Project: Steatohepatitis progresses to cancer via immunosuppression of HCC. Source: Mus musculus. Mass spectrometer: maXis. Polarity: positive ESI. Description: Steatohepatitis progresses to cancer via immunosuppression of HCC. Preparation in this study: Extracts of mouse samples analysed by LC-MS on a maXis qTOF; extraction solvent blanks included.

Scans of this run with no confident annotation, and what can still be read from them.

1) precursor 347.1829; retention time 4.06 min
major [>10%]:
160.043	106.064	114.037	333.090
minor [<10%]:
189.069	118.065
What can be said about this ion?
Tentative composition C20H27O5+. This scan alone may not settle the call. Some main peaks are unassigned, so the spectrum may be mixed.

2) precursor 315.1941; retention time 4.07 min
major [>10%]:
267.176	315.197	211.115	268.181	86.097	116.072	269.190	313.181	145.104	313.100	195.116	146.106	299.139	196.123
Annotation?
Neutral losses: CH2O2 to 269.190. Small ions: 116.072 C5H10NO2+, 86.097 C5H12N+. Possible markers: 86.097 (leucine or isoleucine immonium). No confident formula. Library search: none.

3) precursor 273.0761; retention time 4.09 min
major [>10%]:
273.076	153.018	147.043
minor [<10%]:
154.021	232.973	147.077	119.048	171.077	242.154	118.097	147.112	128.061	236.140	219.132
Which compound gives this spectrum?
Ion C15H13O5+, likely [M+H]+ of C15H12O5; structure open. Likely class: Flavonoids.
Assigned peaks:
- 273.076 C15H13O5+ (precursor)
- 153.018 C7H5O4+
- 147.043 C9H7O2+
- 119.048 C8H7O+

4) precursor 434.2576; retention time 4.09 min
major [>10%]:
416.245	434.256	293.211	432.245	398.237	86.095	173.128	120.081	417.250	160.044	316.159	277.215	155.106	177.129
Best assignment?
Neutral losses: H2O to 416.245, 2 H2O to 398.237. Small ions: 120.081 C8H10N+. No confident formula. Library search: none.

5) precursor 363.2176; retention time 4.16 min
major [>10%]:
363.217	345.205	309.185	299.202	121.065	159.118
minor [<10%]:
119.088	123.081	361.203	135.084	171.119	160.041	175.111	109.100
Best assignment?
Neutral losses: H2O to 345.205, 3 H2O to 309.185, CH2O2 + H2O to 299.202. No confident formula. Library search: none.

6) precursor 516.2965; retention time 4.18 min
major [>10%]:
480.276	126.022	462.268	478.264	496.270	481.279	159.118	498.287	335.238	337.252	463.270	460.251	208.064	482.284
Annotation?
[M+H]+ of C26H45NO7S; probably taurohyocholic acid, CC(CCC(=O)NCCS(=O)(=O)O)C1CCC2C3C(O)C(O)C4CC(O)CCC4(C)C3CCC12C or a near isomer. Likely class: Steroids and steroid derivatives.
Assigned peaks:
- 498.287 C26H44NO6S+
- 480.276 C26H42NO5S+
- 462.268 C26H40NO4S+
- 337.252 C24H33O+
- 208.064 C7H14NO4S+
- 159.118 C12H15+
- 126.022 C2H8NO3S+
Chance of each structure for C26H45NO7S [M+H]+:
- taurohyocholic acid, CC(CCC(=O)NCCS(=O)(=O)O)C1CCC2C3C(O)C(O)C4CC(O)CCC4(C)C3CCC12C, p=0.25
- CC(CCC(=O)NCCS(=O)(=O)O)C1CCC2C3CC(O)C4CC(O)CCC4(C)C3CC(O)C12C, p=0.05
- CC(CCC(=O)NCCS(=O)(=O)O)C1CCC2C3(O)CCC4CC(O)CCC4(C)C3CC(O)C12C, p=0.03
- something else, p=0.67

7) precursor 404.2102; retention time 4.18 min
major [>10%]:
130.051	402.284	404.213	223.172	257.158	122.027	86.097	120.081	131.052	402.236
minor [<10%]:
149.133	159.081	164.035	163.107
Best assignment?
Tentative composition C19H34NO6S+. This scan alone may not settle the call.
Assigned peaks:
- 404.213 C19H34NO6S+ (precursor)
- 257.158 C14H25O2S+
- 223.172 C14H23O2+
- 164.035 C8H6NO3+
- 159.081 C11H11O+
- 149.133 C11H17+
- 130.051 C5H8NO3+
- 122.027 C3H8NO2S+
- 120.081 C8H10N+
- 86.097 C5H12N+

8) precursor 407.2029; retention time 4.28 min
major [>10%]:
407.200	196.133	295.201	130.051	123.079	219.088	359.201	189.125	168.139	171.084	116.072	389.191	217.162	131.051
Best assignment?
Tentative composition C18H35N2O4S2+. This scan alone may not settle the call.
Assigned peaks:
- 407.200 C18H35N2O4S2+ (precursor)
- 389.191 C18H33N2O3S2+
- 359.201 C17H31N2O4S+
- 295.201 C16H27N2O3+
- 219.088 C10H19OS2+
- 217.162 C12H25OS+
- 196.133 C11H18NO2+
- 189.125 C8H17N2O3+
- 171.084 C9H15OS+
- 168.139 C10H18NO+
- 131.051 C6H11OS+
- 130.051 C5H8NO3+
- 123.079 C8H11O+
- 116.072 C5H10NO2+

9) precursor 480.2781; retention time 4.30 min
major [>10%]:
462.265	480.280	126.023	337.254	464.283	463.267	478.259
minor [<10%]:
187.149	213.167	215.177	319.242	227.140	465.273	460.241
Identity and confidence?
[M+H-2H2O]+ of C26H45NO7S; probably Taurocholic acid, CC(CCC(=O)NCCS(=O)(=O)O)C1CCC2C3C(O)CC4CC(O)CCC4(C)C3CC(O)C12C or a near isomer. Likely class: Steroids and steroid derivatives.
Assigned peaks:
- 480.280 C26H42NO5S+ (precursor)
- 462.265 C26H40NO4S+
- 213.167 C13H25S+
- 187.149 C14H19+
- 126.023 C2H8NO3S+
Chance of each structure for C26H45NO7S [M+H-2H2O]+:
- Taurocholic acid, CC(CCC(=O)NCCS(=O)(=O)O)C1CCC2C3C(O)CC4CC(O)CCC4(C)C3CC(O)C12C, p=0.17
- taurohyocholic acid, CC(CCC(=O)NCCS(=O)(=O)O)C1CCC2C3C(O)C(O)C4CC(O)CCC4(C)C3CCC12C, p=0.15
- CC(CCC(=O)NCCS(=O)(=O)O)C1CCC2C3C(O)CC4CC(O)CCC4(C)C3C(O)CC12C, p=0.04
- something else, p=0.64

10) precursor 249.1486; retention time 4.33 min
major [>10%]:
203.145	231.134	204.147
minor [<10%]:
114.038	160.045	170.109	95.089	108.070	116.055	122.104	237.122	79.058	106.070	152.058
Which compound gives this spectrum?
Ion C15H21O3+, likely [M+H]+ of C15H20O3; structure open.
Assigned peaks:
- 203.145 C14H19O+

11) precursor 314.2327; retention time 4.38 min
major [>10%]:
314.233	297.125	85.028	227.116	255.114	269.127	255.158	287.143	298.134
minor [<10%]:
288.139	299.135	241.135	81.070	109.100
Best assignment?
Tentative composition C17H32NO4+.

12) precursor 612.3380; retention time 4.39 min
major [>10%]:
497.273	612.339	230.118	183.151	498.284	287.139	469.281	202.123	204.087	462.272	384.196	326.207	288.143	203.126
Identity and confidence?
Ion C32H46N5O7+, likely [M+H]+ of C32H45N5O7; structure open.
Assigned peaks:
- 612.339 C32H46N5O7+ (precursor)
- 497.273 C27H37N4O5+
- 384.196 C21H26N3O4+
- 287.139 C16H19N2O3+
- 230.118 C14H16NO2+
- 202.123 C13H16NO+
- 183.151 C10H19N2O+

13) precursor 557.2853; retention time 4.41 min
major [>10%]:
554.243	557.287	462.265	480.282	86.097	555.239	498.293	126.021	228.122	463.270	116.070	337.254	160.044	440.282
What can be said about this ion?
Small ions: 116.070 C5H10NO2+, 86.097 C5H12N+. Possible markers: 86.097 (leucine or isoleucine immonium). No confident formula. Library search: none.

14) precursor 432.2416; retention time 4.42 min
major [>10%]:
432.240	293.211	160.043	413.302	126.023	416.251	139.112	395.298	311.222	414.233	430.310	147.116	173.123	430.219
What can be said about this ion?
Neutral losses: H2O to 414.233. No confident formula. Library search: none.

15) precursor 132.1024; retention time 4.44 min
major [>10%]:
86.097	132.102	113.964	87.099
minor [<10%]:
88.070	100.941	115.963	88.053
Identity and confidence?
Tentatively Leucine, CC(C)CC(N)C(=O)O or a related isomer (C6H13NO2, [M+H]+). Likely class: Carboxylic acids and derivatives.
Assigned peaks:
- 132.102 C6H14NO2+ (precursor)
- 86.097 C5H12N+
Chance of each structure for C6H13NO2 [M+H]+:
- Leucine, CC(C)CC(N)C(=O)O, p=0.61
- Isoleucine, CCC(C)C(N)C(=O)O, p=0.07
- something else, p=0.32

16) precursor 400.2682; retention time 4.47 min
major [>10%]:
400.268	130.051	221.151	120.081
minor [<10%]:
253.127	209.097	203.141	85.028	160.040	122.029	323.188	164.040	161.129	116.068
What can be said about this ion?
Tentative composition C21H38NO6+. This scan alone may not settle the call.
Assigned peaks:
- 400.268 C21H38NO6+ (precursor)
- 323.188 C18H27O5+
- 221.151 C14H21O2+
- 209.097 C15H13O+
- 203.141 C14H19O+
- 160.040 C9H6NO2+
- 130.051 C5H8NO3+
- 120.081 C8H10N+
- 85.028 C4H5O2+

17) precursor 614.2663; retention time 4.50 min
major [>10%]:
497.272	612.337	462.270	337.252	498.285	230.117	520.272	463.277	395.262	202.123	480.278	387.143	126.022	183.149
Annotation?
Tentative composition C26H48NO11S2+. This ion alone may not settle the call.
Assigned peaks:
- 497.272 C26H41O9+
- 463.277 C23H43O7S+
- 337.252 C24H33O+
- 230.117 C14H16NO2+
- 202.123 C13H16NO+
- 126.022 C2H8NO3S+

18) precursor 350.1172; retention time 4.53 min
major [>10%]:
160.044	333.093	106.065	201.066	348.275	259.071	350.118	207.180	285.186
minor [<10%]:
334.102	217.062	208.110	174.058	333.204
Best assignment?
[M+H]+ of C16H19N3O4S; probably Ampicillin, CC1(C)SC2C(NC(=O)C(N)c3ccccc3)C(=O)N2C1C(=O)O or a near isomer.
Assigned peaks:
- 350.118 C16H20N3O4S+ (precursor)
- 333.093 C16H17N2O4S+
- 259.071 C13H11N2O4+
- 201.066 C11H9N2O2+
- 174.058 C7H12NO2S+
- 160.044 C6H10NO2S+
- 106.065 C7H8N+
Chance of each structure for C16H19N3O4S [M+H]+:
- Ampicillin, CC1(C)SC2C(NC(=O)C(N)c3ccccc3)C(=O)N2C1C(=O)O, p=0.78
- CC1(C)SC(=O)C(NC(=O)C(N)c2ccccc2)=CNC1C(=O)O, p=0.07
- CC1(C(=O)O)CSC2C(NC(=O)C(N)c3ccccc3)C(=O)N2C1, p=0.04
- something else, p=0.11

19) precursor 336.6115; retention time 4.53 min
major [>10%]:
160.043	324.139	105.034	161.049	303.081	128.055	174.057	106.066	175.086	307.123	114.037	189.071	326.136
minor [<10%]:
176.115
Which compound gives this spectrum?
Small ions: 106.066 C7H8N+. No confident formula. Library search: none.

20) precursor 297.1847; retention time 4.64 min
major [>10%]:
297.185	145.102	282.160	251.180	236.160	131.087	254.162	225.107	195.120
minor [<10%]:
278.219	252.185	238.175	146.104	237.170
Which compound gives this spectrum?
Tentative composition C20H25O2+.
Assigned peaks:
- 297.185 C20H25O2+ (precursor)
- 251.180 C19H23+
- 145.102 C11H13+

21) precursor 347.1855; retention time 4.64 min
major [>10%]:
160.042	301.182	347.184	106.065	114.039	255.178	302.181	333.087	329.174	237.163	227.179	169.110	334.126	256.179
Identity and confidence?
Ion formula C20H27O5+; adduct and structure open. This scan alone may not settle the call. Some main peaks are unassigned, so the spectrum may be mixed.

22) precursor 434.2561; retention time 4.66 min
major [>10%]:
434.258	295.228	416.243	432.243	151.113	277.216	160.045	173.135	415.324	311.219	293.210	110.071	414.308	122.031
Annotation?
Tentative composition C21H40NO6S+. The call may need more than this one scan.
Assigned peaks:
- 434.258 C21H40NO6S+ (precursor)
- 416.243 C21H38NO5S+
- 311.219 C18H31O4+
- 295.228 C18H31O3+
- 293.210 C18H29O3+
- 277.216 C18H29O2+
- 173.135 C10H21S+
- 151.113 C10H15O+

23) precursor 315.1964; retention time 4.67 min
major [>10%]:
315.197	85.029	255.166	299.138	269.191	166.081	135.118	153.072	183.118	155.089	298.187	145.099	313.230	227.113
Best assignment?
Tentative composition C20H27O3+.

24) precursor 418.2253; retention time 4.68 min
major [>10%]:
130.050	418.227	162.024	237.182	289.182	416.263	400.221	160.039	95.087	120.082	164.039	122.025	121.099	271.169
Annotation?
Tentative composition C23H32NO6+. This scan alone may not settle the call.
Assigned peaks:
- 418.227 C23H32NO6+ (precursor)
- 289.182 C18H25O3+
- 271.169 C18H23O2+
- 160.039 C9H6NO2+
- 130.050 C5H8NO3+
- 122.025 C6H4NO2+
- 120.082 C8H10N+
- 95.087 C7H11+

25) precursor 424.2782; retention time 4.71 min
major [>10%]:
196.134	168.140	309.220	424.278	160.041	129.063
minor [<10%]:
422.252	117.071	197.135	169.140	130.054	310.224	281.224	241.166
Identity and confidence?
Ion C22H38N3O5+, likely [M+H]+ of C22H37N3O5; structure open. This scan alone may not settle the call.
Assigned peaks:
- 424.278 C22H38N3O5+ (precursor)
- 309.220 C17H29N2O3+
- 196.134 C11H18NO2+
- 168.140 C10H18NO+
- 117.071 C9H9+

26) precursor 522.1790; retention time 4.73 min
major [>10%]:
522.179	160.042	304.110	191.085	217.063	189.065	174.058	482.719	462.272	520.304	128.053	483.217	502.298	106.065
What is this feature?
Ion C26H28N5O5S+, likely [M+H]+ of C26H27N5O5S; structure open.
Assigned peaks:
- 522.179 C26H28N5O5S+ (precursor)
- 189.065 C10H9N2O2+
- 174.058 C7H12NO2S+
- 160.042 C6H10NO2S+
- 128.053 C6H10NS+
- 106.065 C7H8N+

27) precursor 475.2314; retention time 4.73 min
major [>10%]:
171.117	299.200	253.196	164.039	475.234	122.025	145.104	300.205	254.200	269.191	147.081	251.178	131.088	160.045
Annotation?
Tentative composition C26H35O8+.
Assigned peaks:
- 475.234 C26H35O8+ (precursor)
- 299.200 C20H27O2+
- 269.191 C19H25O+
- 253.196 C19H25+
- 251.178 C19H23+
- 171.117 C13H15+
- 147.081 C10H11O+

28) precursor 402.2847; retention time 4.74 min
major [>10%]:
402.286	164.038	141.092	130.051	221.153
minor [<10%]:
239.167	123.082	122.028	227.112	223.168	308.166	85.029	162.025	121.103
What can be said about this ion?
Tentative composition C21H40NO6+.
Assigned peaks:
- 402.286 C21H40NO6+ (precursor)
- 239.167 C14H23O3+
- 223.168 C14H23O2+
- 221.153 C14H21O2+
- 141.092 C8H13O2+
- 130.051 C5H8NO3+
- 123.082 C8H11O+
- 121.103 C9H13+
- 85.029 C4H5O2+

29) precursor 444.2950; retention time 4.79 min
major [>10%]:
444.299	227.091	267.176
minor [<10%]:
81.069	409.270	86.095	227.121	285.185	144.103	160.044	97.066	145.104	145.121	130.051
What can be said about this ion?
Tentative composition C23H42NO7+. The call may need more than this one scan.
